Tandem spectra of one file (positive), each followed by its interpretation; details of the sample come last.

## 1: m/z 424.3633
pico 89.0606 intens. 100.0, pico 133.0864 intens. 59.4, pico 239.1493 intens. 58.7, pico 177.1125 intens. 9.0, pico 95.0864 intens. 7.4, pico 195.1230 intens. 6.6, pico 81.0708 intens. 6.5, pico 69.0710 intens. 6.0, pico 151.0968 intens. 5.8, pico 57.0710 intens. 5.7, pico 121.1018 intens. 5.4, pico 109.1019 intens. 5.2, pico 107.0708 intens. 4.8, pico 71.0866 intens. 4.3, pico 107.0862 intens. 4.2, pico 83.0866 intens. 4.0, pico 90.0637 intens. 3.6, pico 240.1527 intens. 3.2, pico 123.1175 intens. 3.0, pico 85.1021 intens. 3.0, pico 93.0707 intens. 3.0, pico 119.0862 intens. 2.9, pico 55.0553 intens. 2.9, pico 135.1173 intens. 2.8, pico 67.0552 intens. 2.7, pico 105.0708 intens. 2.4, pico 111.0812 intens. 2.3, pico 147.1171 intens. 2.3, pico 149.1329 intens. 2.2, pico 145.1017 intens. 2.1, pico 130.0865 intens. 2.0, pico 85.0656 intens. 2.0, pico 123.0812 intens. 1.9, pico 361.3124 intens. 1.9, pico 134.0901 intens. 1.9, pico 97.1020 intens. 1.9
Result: [M+NH4]+ of C22H46O6; probably Laureth-5, CCCCCCCCCCCCOCCOCCOCCOCCOCCO or a near isomer. Confidence 0.88. It comes off at 14.5 min.
Chance of each structure for C22H46O6 [M+NH4]+: Laureth-5, CCCCCCCCCCCCOCCOCCOCCOCCOCCO: 38%; something else: 62%
Peak assignments: 57.0710: C4H9+; 69.0710: C5H9+; 71.0866: C5H11+; 81.0708: C6H9+; 95.0864: C7H11+; 107.0708: C4H11O3+; 107.0862: C8H11+; 109.1019: C8H13+; 151.0968: C6H15O4+

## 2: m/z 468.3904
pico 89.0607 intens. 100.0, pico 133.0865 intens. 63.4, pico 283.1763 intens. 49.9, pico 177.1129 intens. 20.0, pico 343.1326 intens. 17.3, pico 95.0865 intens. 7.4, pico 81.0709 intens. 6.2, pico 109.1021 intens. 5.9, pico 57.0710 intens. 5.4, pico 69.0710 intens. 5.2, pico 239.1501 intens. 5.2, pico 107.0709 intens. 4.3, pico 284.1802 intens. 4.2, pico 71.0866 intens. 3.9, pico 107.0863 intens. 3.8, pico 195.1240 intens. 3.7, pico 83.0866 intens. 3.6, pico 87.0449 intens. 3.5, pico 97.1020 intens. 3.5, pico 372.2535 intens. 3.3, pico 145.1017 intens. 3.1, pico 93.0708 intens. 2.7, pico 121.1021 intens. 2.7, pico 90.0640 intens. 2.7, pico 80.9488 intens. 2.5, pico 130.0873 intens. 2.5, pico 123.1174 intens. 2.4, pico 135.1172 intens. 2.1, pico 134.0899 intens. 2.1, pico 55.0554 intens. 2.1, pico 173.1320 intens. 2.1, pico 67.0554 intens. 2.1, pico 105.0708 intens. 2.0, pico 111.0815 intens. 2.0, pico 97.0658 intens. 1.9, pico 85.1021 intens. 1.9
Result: C24H54NO7+; most likely C24H50O7 as [M+NH4]+. No structure assigned. Class: Organooxygen compounds. Confidence 0.81. It comes off at 14.6 min.
Chance of each structure for C24H50O7 [M+NH4]+: Hexaethylene glycol monododecyl ether, CCCCCCCCCCCCOCCOCCOCCOCCOCCOCCO: 38%; CCCCCCCCCCC(C)OCCOCCOCCOCCOCCOCCO (in silico): 5%; something else: 57%
Peak assignments: 57.0710: C4H9+; 69.0710: C5H9+; 81.0709: C6H9+; 95.0865: C7H11+; 107.0709: C4H11O3+; 109.1021: C8H13+; 239.1501: C10H23O6+; 283.1763: C12H27O7+

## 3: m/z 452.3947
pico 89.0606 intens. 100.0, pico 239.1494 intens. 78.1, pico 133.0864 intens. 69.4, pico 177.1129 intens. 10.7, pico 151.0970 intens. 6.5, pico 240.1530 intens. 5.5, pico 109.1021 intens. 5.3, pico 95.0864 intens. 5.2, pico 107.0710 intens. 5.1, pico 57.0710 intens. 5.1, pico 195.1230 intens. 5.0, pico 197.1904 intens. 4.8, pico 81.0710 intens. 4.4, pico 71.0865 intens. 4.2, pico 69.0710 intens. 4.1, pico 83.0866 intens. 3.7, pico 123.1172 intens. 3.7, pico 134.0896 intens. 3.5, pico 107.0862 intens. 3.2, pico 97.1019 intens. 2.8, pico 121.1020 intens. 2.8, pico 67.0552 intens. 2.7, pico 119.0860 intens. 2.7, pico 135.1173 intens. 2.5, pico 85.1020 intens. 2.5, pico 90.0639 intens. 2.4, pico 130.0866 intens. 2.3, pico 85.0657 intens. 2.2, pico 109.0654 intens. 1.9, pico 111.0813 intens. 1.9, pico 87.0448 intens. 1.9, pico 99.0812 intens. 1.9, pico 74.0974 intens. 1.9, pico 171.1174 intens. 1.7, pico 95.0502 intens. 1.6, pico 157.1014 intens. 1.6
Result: [M+NH4]+ of C24H50O6; probably CCCCCCCCCCCCCCOCCOCCOCCOCCOCCO or a near isomer. Confidence 0.73. It comes off at 14.4 min.
Chance of each structure for C24H50O6 [M+NH4]+: CCCCCCCCCCCCCCOCCOCCOCCOCCOCCO: 73%; something else: 27%
Peak assignments: 57.0710: C4H9+; 69.0710: C5H9+; 71.0865: C5H11+; 81.0710: C6H9+; 95.0864: C7H11+; 107.0710: C4H11O3+; 109.1021: C8H13+; 151.0970: C6H15O4+

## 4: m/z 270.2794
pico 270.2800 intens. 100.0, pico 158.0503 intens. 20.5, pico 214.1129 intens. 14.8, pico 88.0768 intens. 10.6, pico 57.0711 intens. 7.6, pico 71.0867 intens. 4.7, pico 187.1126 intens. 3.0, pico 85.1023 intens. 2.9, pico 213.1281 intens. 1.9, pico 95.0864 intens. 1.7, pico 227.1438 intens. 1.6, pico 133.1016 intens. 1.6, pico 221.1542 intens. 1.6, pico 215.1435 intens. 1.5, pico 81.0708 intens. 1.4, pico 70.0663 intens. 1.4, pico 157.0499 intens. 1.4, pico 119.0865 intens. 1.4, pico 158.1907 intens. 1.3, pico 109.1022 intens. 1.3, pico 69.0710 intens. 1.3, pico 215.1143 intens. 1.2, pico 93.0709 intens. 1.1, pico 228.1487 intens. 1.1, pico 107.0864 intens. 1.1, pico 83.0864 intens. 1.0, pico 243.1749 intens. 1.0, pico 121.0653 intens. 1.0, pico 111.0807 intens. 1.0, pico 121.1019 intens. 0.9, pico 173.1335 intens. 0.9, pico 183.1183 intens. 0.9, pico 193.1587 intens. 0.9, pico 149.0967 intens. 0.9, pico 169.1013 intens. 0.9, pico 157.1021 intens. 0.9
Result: Ion formula probably C17H36NO+. Another ion of the same compound would help confirm this. It comes off at 14.5 min.

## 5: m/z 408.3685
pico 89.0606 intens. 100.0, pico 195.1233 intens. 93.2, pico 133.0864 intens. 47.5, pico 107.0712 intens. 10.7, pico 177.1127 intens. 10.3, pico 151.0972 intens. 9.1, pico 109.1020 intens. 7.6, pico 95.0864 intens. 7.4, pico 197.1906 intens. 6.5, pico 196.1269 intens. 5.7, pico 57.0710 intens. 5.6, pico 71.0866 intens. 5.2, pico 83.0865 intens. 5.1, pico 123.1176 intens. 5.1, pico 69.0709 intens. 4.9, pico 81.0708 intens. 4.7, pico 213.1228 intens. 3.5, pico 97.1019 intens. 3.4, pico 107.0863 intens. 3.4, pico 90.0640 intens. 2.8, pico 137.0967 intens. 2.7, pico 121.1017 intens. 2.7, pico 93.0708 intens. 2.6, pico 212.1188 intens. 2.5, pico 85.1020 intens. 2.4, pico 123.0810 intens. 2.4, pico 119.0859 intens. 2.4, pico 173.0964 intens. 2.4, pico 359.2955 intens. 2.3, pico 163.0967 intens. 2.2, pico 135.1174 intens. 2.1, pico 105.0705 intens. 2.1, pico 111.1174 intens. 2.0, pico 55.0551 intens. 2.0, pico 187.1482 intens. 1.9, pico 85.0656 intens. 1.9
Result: [M+NH4]+ of C22H46O5; a weak lead is 2-[2-[2-(2-tetradecoxyethoxy)ethoxy]ethoxy]ethanol, CCCCCCCCCCCCCCOCCOCCOCCOCCO or something close to it. Class: Organooxygen compounds. Confidence 0.61. It comes off at 14.4 min.
Chance of each structure for C22H46O5 [M+NH4]+: 2-[2-[2-(2-tetradecoxyethoxy)ethoxy]ethoxy]ethanol, CCCCCCCCCCCCCCOCCOCCOCCOCCO: 61%; something else: 39%
Peak assignments: 57.0710: C4H9+; 69.0709: C5H9+; 71.0866: C5H11+; 81.0708: C6H9+; 83.0865: C6H11+; 95.0864: C7H11+; 107.0712: C4H11O3+; 109.1020: C8H13+; 123.1176: C9H15+; 151.0972: C6H15O4+; 195.1233: C8H19O5+; 197.1906: C13H25O+

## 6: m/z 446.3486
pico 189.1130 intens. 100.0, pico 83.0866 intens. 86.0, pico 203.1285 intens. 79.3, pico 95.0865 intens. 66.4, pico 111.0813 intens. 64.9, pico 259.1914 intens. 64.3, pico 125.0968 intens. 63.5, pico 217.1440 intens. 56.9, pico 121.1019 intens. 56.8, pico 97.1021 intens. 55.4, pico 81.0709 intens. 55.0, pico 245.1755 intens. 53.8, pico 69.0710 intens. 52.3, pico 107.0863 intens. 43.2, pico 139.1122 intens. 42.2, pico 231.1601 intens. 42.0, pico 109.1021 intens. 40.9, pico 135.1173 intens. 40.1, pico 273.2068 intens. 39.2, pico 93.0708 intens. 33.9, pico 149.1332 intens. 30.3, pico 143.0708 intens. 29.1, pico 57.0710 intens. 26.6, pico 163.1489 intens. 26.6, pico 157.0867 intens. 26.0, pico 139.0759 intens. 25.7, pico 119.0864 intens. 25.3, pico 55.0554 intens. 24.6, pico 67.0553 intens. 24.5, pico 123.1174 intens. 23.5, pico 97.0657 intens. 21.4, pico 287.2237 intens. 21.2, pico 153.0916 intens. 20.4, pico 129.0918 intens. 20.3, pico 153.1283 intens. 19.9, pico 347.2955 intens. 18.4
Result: C24H48NO6+; most likely C24H44O6 as [M+NH4]+. No structure assigned. A better scan would help confirm this. Confidence 0.79. It comes off at 14.5 min.
Peak assignments: 55.0554: C4H7+; 57.0710: C4H9+; 67.0553: C5H7+; 69.0710: C5H9+; 81.0709: C6H9+; 83.0866: C6H11+; 93.0708: C7H9+; 95.0865: C7H11+; 97.0657: C6H9O+; 97.1021: C7H13+; 107.0863: C8H11+; 109.1021: C8H13+; 111.0813: C7H11O+; 119.0864: C9H11+; 123.1174: C9H15+; 125.0968: C8H13O+; 129.0918: C7H13O2+; 135.1173: C10H15+; 139.0759: C8H11O2+; 139.1122: C9H15O+; 143.0708: C7H11O3+; 149.1332: C11H17+; 153.0916: C9H13O2+; 153.1283: C10H17O+; 157.0867: C8H13O3+; 163.1489: C12H19+; 189.1130: C9H17O4+; 203.1285: C10H19O4+; 231.1601: C12H23O4+; 245.1755: C13H25O4+; 259.1914: C14H27O4+; 287.2237: C16H31O4+; 347.2955: C23H39O2+

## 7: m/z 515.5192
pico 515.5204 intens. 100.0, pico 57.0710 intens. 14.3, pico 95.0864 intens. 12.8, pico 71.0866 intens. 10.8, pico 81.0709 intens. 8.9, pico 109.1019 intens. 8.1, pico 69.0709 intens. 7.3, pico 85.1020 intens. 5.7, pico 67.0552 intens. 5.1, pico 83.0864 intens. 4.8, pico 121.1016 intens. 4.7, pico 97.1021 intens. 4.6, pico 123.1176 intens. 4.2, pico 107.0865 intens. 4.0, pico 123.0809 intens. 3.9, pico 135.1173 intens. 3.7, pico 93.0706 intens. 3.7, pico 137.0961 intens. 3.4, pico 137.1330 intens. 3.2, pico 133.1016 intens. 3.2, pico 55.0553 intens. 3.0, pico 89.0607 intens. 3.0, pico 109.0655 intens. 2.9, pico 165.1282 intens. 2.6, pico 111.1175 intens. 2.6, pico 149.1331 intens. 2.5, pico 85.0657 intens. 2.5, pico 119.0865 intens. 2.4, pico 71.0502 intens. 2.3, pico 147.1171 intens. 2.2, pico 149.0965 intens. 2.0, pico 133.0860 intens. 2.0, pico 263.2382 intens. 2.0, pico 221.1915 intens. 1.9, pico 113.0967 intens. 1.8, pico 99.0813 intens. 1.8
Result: Low-mass fragments fit 149.1331 C11H17+, 137.1330 C10H17+, 135.1173 C10H15+, 123.1176 C9H15+, 119.0865 C9H11+, 111.1175 C8H15+, 109.1019 C8H13+, 107.0865 C8H11+, 99.0813 C6H11O+, 97.1021 C7H13+, 95.0864 C7H11+, 93.0706 C7H9+, 89.0607 C4H9O2+, 85.1020 C6H13+, 85.0657 C5H9O+, 83.0864 C6H11+, 81.0709 C6H9+, 71.0866 C5H11+, 71.0502 C4H7O+, 69.0709 C5H9+, 67.0552 C5H7+, 57.0710 C4H9+, 55.0553 C4H7+. No formula scored well. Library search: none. It comes off at 14.5 min.

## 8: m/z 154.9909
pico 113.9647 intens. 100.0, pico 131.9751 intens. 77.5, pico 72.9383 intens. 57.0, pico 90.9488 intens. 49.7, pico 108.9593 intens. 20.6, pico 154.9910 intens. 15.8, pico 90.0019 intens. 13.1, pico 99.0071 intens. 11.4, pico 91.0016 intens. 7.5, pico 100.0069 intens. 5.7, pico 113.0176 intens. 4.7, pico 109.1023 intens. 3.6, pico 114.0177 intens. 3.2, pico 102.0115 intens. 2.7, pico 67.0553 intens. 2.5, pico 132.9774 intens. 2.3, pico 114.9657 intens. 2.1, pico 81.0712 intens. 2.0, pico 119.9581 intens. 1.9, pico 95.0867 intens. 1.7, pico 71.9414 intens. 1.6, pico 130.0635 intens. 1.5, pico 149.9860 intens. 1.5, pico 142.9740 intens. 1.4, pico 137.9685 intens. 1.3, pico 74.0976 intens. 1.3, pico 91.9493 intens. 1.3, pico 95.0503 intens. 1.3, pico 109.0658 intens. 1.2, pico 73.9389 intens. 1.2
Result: Reads as inorganic or metal-containing ion. Confidence 0.80. It comes off at 14.7 min.

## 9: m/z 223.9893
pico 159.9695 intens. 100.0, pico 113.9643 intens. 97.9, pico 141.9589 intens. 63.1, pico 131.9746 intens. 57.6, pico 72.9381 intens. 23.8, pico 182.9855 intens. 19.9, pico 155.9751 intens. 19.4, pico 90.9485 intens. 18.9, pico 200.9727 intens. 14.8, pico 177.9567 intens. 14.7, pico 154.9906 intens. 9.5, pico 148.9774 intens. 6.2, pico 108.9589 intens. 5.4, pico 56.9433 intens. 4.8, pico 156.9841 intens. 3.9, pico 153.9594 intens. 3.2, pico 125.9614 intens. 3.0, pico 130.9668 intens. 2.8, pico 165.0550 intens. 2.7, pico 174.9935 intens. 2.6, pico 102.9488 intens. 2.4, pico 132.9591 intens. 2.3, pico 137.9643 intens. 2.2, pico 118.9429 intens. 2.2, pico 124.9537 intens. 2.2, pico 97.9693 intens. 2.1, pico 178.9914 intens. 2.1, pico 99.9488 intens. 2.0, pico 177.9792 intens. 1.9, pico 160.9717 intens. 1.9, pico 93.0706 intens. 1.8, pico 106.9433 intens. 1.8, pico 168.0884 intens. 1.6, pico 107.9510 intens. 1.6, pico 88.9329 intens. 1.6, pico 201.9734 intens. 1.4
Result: Reads as inorganic or metal-containing ion. Confidence 0.80. It comes off at 14.7 min.

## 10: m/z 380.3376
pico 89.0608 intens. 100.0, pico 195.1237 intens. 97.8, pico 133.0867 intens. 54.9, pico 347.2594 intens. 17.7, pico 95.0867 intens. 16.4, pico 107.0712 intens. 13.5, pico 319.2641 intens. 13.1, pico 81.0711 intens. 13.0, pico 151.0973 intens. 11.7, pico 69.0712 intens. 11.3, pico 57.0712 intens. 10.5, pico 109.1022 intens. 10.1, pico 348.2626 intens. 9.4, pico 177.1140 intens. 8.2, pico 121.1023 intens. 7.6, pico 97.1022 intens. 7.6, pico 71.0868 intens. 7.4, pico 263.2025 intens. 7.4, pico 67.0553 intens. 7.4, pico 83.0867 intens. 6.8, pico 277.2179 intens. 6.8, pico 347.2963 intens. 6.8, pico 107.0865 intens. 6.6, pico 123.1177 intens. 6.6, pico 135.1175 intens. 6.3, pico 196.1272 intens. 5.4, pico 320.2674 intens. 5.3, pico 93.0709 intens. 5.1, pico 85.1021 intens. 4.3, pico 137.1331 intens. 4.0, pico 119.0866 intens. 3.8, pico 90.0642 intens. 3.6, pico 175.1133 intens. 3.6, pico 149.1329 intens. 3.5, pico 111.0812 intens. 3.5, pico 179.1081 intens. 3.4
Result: [M+NH4]+ of C20H42O5; probably 3,6,9,12-Tetraoxatetracosan-1-ol, CCCCCCCCCCCCOCCOCCOCCOCCO or a near isomer. Class: Organooxygen compounds. Confidence 0.81. It comes off at 14.5 min.
Chance of each structure for C20H42O5 [M+NH4]+: 3,6,9,12-Tetraoxatetracosan-1-ol, CCCCCCCCCCCCOCCOCCOCCOCCO: 27%; something else: 73%
Peak assignments: 57.0712: C4H9+; 67.0553: C5H7+; 69.0712: C5H9+; 71.0868: C5H11+; 81.0711: C6H9+; 83.0867: C6H11+; 85.1021: C6H13+; 93.0709: C7H9+; 95.0867: C7H11+; 97.1022: C7H13+; 107.0712: C4H11O3+; 107.0865: C8H11+; 109.1022: C8H13+; 123.1177: C9H15+; 135.1175: C10H15+; 151.0973: C6H15O4+; 195.1237: C8H19O5+

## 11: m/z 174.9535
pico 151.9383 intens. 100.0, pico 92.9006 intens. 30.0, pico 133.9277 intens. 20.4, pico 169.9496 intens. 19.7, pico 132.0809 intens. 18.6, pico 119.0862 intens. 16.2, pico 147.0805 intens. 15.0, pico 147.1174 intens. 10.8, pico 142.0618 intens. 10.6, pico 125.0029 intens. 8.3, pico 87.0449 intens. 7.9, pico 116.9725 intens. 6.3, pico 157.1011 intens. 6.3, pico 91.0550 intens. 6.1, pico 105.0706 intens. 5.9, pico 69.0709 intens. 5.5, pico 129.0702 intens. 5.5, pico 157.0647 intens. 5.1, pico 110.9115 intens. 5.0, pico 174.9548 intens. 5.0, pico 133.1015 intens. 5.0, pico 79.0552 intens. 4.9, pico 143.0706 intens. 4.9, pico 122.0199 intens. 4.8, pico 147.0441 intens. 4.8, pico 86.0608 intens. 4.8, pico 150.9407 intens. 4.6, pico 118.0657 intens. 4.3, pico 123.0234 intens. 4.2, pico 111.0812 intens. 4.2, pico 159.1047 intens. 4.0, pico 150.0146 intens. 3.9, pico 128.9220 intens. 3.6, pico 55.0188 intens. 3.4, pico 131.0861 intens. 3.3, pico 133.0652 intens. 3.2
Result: No formula scored well. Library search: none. It comes off at 14.7 min.

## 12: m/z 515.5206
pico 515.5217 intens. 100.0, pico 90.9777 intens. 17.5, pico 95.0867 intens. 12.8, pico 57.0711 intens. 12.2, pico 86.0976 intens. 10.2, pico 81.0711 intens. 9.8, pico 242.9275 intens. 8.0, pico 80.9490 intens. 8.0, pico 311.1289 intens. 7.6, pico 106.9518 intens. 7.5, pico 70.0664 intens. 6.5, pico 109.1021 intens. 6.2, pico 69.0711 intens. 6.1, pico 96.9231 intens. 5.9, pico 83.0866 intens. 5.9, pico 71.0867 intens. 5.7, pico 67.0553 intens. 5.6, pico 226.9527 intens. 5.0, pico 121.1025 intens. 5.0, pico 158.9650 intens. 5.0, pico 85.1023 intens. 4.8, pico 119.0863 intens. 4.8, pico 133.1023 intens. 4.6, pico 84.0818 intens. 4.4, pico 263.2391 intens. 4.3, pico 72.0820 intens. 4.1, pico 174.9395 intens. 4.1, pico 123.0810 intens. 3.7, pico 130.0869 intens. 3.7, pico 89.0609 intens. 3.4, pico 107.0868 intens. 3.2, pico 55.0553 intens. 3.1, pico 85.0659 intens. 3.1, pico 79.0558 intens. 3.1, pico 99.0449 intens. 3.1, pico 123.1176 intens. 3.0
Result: Low-mass fragments fit 123.1176 C9H15+, 119.0863 C9H11+, 109.1021 C8H13+, 107.0868 C8H11+, 99.0449 C5H7O2+, 95.0867 C7H11+, 89.0609 C4H9O2+, 86.0976 C5H12N+, 85.1023 C6H13+, 85.0659 C5H9O+, 84.0818 C5H10N+, 83.0866 C6H11+, 81.0711 C6H9+, 72.0820 C4H10N+, 71.0867 C5H11+, 70.0664 C4H8N+, 69.0711 C5H9+, 67.0553 C5H7+, 57.0711 C4H9+, 55.0553 C4H7+. No formula scored well. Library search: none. It comes off at 14.6 min.

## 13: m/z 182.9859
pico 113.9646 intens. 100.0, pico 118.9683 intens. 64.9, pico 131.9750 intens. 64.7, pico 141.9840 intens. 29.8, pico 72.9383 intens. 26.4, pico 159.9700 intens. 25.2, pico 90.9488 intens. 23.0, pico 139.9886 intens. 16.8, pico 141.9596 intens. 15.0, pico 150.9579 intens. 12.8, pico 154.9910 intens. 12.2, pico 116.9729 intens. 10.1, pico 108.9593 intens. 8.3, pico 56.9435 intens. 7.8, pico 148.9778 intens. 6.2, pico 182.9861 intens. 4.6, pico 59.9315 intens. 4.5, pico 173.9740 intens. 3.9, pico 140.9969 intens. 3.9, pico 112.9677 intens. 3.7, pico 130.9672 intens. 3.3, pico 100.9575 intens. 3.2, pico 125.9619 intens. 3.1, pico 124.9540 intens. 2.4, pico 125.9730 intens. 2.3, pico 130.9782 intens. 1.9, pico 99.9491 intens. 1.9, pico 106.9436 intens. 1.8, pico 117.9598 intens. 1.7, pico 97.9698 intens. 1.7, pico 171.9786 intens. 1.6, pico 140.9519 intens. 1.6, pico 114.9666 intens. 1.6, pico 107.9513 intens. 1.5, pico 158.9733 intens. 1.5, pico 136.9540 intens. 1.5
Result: Reads as inorganic or metal-containing ion. Confidence 0.80. It comes off at 14.6 min.

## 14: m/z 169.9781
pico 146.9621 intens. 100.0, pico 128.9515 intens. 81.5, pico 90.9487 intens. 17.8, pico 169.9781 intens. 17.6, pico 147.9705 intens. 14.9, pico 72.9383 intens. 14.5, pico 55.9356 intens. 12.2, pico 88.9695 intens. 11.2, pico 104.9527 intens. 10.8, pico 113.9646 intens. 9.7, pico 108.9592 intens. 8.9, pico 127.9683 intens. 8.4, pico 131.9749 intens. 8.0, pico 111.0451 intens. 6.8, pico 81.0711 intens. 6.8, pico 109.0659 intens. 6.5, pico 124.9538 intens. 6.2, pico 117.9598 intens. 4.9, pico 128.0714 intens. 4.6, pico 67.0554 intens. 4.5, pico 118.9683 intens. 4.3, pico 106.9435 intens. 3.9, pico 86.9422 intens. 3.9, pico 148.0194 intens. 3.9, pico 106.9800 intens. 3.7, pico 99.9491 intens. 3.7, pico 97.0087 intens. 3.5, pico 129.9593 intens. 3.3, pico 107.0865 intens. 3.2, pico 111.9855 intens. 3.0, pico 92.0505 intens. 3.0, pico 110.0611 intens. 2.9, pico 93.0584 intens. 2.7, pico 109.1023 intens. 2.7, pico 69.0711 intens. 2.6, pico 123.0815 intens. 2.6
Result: Reads as inorganic or metal-containing ion. Confidence 0.65. It comes off at 14.6 min.

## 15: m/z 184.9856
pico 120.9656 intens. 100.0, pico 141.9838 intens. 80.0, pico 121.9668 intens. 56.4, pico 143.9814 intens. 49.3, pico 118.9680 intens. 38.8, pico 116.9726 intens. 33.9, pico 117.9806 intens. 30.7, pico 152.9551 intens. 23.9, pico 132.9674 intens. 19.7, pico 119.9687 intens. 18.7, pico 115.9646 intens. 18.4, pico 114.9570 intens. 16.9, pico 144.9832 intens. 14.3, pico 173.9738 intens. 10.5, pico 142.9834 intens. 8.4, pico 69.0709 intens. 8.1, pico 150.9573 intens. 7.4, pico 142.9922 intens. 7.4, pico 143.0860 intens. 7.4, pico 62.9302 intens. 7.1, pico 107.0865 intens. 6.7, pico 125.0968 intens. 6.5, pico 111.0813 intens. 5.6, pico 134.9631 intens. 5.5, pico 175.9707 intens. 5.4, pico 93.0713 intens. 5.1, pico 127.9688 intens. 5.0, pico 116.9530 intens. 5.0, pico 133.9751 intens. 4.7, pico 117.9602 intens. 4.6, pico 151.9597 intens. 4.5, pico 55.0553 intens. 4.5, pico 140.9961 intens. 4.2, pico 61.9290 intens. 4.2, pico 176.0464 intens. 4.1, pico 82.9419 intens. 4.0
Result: Reads as inorganic or metal-containing ion. Confidence 0.80. It comes off at 14.3 min.

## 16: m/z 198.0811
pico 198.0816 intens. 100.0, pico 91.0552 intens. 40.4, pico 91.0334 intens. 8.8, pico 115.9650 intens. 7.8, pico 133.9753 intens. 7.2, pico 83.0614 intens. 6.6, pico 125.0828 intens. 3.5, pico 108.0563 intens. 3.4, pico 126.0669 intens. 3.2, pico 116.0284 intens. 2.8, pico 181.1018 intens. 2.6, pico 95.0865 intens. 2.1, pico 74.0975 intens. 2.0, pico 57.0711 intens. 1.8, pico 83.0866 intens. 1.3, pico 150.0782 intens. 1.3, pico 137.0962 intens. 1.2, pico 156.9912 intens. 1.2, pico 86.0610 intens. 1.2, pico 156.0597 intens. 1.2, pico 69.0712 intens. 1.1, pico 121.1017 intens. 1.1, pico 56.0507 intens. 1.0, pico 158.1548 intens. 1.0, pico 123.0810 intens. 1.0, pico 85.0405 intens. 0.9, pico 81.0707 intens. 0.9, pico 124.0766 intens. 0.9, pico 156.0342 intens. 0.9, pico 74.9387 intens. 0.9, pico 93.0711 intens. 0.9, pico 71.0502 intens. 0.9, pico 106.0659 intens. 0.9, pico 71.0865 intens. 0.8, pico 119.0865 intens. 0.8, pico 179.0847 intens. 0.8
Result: C7H12N5S+; most likely C7H11N5S as [M+H]+. No structure assigned. Confidence 0.89. It comes off at 14.4 min.
Chance of each structure for C7H11N5S [M+H]+: 2-N-cyclopropyl-6-methylsulfanyl-1,3,5-triazine-2,4-diamine, CSc1nc(N)nc(NC2CC2)n1: 12%; 6-methylsulfanyl-2-N-prop-2-enyl-1,3,5-triazine-2,4-diamine, C=CCNc1nc(N)nc(SC)n1: 10%; something else: 78%
Peak assignments: 57.0711: C4H9+; 83.0614: C4H7N2+; 91.0334: C2H7N2S+; 108.0563: C5H6N3+; 116.0284: C3H6N3S+; 125.0828: C5H9N4+; 198.0816: C7H12N5S+ precursor

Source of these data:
Listed for the study as a whole: Synechococcus, environmental samples
Mass spectrometer: Q Exactive
This injection: material: marine DOM; method: Pos mode, MS2
Dataset: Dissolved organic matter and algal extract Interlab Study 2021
